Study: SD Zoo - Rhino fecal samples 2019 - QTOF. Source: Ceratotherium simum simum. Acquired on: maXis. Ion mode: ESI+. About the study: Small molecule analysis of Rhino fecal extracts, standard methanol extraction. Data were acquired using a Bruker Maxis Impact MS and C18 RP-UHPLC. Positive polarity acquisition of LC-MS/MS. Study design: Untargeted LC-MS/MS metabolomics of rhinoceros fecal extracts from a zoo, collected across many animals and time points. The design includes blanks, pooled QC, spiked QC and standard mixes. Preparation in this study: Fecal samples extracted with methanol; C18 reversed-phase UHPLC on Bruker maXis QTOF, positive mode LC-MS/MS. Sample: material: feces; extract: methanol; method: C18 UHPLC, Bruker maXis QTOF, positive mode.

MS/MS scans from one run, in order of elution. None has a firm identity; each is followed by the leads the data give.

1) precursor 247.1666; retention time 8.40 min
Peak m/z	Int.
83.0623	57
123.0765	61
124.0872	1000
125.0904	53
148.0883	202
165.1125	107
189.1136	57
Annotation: Ion formula probably C12H19N6+.
Assigned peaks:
124.0872 C6H10N3+ (C6H9N3 lost)
165.1125 C8H13N4+ (C4H6N2 lost)
189.1136 C10H13N4+ (C2H6N2 lost)

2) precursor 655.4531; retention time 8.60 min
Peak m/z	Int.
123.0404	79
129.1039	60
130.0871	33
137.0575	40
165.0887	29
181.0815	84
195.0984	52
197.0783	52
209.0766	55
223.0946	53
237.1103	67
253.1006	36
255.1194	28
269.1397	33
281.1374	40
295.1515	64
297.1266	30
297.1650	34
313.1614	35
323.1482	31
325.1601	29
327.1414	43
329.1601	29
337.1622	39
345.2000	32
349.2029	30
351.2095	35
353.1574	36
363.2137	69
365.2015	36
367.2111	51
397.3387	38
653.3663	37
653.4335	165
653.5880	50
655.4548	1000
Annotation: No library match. No confident formula. Fragments with one fitting formula: 130.0871 C6H12NO2+.

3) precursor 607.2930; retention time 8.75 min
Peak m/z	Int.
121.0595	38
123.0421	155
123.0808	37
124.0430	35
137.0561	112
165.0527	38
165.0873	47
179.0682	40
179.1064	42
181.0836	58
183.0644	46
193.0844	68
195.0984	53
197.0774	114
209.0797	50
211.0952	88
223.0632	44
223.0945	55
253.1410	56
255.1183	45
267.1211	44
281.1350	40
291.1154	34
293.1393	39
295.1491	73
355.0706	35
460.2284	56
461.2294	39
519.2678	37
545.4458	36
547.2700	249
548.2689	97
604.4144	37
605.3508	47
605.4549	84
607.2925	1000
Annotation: Ion formula probably C36H39N4O5+. This scan alone may not settle the call.
Assigned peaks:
123.0808 C8H11O+
165.0873 C5H13N2O4+
179.1064 C11H15O2+
211.0952 C11H15O4+
291.1154 C23H15+
355.0706 C21H11N2O4+
460.2284 C32H30NO2+ (C4H9N3O3 lost)
519.2678 C34H35N2O3+ (C2H4N2O2 lost)
547.2700 C34H35N4O3+ (C2H4O2 lost)
607.2925 C36H39N4O5+ precursor
